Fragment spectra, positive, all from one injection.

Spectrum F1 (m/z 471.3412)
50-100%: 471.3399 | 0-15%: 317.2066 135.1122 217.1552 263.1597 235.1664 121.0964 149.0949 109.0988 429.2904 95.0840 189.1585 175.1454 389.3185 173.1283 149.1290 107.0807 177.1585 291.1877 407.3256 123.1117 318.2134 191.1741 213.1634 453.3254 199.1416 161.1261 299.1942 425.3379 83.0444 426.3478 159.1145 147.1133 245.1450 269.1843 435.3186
Precursor loses CH2O2 to 425.3379, CH2O2 + H2O to 407.3256. Fragments with one fitting formula: 121.0964 C4H13N2O2+, 107.0807 C3H11N2O2+. Ranked ion formulas (unconfirmed): C25H47N2O6+ (77% of fragment height). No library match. RT = 6.8 min

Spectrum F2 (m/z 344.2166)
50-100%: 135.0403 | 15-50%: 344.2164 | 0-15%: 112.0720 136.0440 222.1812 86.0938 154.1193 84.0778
Best ion formula, uncertain: C21H30NO3+. This scan alone may not settle the call. Some main peaks are unassigned, so the spectrum may be mixed. RT = 6.8 min

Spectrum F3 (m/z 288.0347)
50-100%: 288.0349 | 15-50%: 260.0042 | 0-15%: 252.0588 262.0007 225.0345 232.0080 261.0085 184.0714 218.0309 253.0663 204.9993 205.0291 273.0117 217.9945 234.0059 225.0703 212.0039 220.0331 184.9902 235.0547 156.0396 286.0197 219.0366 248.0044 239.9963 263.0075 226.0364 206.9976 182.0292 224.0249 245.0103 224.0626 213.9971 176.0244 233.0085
Precursor loses C2H4 to 260.0042, HCl to 252.0588. No formula scored well. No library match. RT = 7.1 min

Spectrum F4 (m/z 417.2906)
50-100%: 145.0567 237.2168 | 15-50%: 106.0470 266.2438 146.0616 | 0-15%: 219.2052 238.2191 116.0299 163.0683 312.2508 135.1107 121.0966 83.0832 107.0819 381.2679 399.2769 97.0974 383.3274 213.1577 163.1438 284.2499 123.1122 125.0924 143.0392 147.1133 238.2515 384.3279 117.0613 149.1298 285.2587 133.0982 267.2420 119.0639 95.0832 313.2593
The ion is C21H41N2O6+. This scan alone may not settle the call. RT = 6.2 min

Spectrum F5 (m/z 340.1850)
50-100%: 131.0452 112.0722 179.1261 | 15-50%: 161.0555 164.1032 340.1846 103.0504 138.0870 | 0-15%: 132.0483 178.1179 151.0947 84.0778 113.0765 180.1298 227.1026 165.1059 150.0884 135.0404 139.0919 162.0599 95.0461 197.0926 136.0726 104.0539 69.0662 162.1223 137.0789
Best ion formula, uncertain: C21H26NO3+. This scan alone may not settle the call. Some main peaks are unassigned, so the spectrum may be mixed. RT = 6.4 min

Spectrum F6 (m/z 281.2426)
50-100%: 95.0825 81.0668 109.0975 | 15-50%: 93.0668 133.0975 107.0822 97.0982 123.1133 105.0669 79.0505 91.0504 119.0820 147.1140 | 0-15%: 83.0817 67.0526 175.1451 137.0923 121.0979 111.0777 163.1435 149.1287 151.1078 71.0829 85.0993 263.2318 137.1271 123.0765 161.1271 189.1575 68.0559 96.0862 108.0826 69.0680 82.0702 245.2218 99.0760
Ranked ion formulas (unconfirmed): C16H34NaO2+ (84% of fragment height). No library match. RT = 6.1 min

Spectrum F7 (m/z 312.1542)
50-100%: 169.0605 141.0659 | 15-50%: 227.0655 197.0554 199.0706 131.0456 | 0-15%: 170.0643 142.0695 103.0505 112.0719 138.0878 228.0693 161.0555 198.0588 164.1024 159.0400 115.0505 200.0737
Best ion formula, uncertain: C19H22NO3+. This scan alone may not settle the call. Some main peaks are unassigned, so the spectrum may be mixed. RT = 6.0 min

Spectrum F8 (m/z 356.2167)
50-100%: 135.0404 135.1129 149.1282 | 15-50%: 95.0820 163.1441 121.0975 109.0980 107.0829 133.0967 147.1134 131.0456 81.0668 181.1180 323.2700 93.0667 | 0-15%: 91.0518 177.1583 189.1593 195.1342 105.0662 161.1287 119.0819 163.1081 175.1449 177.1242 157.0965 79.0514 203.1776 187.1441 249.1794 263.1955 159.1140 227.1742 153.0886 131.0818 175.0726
The ion is C22H30NO3+. This scan alone may not settle the call. Some main peaks are unassigned, so the spectrum may be mixed. RT = 6.8 min

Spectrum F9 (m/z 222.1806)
50-100%: 222.1811 [C12H25NNaO+ (precursor)] | 15-50%: 98.0562 [C3H9NNaO+] 81.0309 [C3H6NaO+] 124.0714 151.1087 [C8H16NaO+ (C4H9N lost)] 150.0858 | 0-15%: 79.0521 152.1024 138.0879 [C6H13NNaO+ (C6H12 lost)] 124.1070 164.1033 [C8H15NNaO+ (C4H10 lost)] 168.1671 81.0670 70.0628 137.0821 195.1915 110.0916 194.1892 [C11H25NNa+ (CO lost)] 123.0804 123.1159 [C9H15+ (C3H10NNaO lost)] 108.0788 [C5H11NNa+] 83.0478 180.1327
[M+Na]+ of C12H25NO; a weak lead is Dodecanamide, CCCCCCCCCCCC(N)=O or something close to it. Another ion of the same compound would help confirm this. RT = 6.0 min

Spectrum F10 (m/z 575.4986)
50-100%: 575.4986 [C35H68NaO4+ (precursor)] | 0-15%: 247.2401 319.2580 [C19H36NaO2+] 265.2497 [C16H34NaO+] 297.2764 [C19H37O2+] 149.1303 135.1146 121.0980 95.0838 320.2593 111.1138 83.0826 554.5434 109.0985 139.1088 [C7H16NaO+] 163.1447 177.1605 191.1764 153.1261 81.0679 97.0989 279.2258 195.1696 137.1298 151.1459 125.1303 107.0811 536.5306 97.0628 [C4H10NaO+] 129.0872 248.2444 125.0932 [C6H14NaO+] 167.1413 [C9H20NaO+] 111.0775 [C5H12NaO+] 573.4867 123.1143
Likely formula C35H68O4 ([M+Na]+, ion C35H68NaO4+). Another ion of the same compound would help confirm this. RT = 10.3 min

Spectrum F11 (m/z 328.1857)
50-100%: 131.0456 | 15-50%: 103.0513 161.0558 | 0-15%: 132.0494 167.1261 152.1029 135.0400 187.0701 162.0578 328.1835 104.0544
Best ion formula, uncertain: C20H26NO3+. This scan alone may not settle the call. Some main peaks are unassigned, so the spectrum may be mixed. RT = 6.2 min

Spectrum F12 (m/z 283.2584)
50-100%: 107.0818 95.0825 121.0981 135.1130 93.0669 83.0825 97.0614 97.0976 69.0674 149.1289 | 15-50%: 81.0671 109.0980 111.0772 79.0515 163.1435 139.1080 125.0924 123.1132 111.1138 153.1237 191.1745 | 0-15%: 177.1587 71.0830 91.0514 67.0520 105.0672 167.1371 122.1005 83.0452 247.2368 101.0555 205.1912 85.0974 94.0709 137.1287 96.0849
Best ion formula, uncertain: C18H35O2+. Another ion of the same compound would help confirm this. Some main peaks are unassigned, so the spectrum may be mixed. RT = 7.0 min

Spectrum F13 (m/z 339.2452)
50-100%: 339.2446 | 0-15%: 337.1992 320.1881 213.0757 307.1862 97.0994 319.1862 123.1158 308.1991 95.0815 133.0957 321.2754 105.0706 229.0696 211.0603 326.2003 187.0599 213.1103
Fragments with one fitting formula: 133.0957 C5H13N2O2+, 105.0706 C8H9+. No formula scored well. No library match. RT = 6.1 min

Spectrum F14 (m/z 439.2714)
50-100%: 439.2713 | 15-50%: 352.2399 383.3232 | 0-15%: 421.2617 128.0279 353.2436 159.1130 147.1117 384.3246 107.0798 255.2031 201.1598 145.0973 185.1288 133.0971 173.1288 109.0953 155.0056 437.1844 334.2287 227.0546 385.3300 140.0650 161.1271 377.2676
Precursor loses H2O to 421.2617. Fragments with one fitting formula: 147.1117 C6H15N2O2+. No formula scored well. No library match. RT = 6.2 min

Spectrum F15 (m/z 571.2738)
50-100%: 486.1850 | 15-50%: 487.1869 192.0973 373.1013 310.1389 201.0500 [C7H9N2O5+] 338.1359 [C20H20NO4+] 112.0719 458.1881 401.0951 336.1548 | 0-15%: 345.1080 [C17H17N2O6+] 225.0504 [C9H9N2O5+] 255.0602 [C10H11N2O6+] 251.0647 [C11H11N2O5+] 374.1021 339.1344 [C19H19N2O4+] 166.0823 459.1932 402.0973 488.1898 319.0935 337.1581 272.1243 166.1181 175.0352 [C5H7N2O5+] 140.1026 193.0994 135.0400 [C3H7N2O4+] 168.0990 86.0956 [C5H12N+] 286.1398 571.2759 [C34H39N2O6+ (precursor)] 149.0187 [C3H5N2O5+] 142.9349 279.0578
The ion is C34H39N2O6+. Class: Benzodioxoles. RT = 6.6 min

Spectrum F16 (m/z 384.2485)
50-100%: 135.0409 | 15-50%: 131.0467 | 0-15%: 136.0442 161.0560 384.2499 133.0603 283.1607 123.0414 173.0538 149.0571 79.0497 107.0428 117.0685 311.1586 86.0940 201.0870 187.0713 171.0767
Best ion formula, uncertain: C24H34NO3+. This scan alone may not settle the call. Some main peaks are unassigned, so the spectrum may be mixed. RT = 7.4 min

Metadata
Organism or sample type: Homo sapiens
Acquired on: maXis
Preparation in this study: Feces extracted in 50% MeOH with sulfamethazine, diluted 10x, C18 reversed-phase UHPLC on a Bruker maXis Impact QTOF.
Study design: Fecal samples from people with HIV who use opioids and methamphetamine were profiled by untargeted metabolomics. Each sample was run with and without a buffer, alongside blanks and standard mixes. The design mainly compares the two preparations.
Material: feces
Treatment: no buffer
Method: C18 RP-UHPLC, Bruker maXis Impact
Extract: 50% methanol
Clinical group: HIV infection with opioid and methamphetamine addiction
Project: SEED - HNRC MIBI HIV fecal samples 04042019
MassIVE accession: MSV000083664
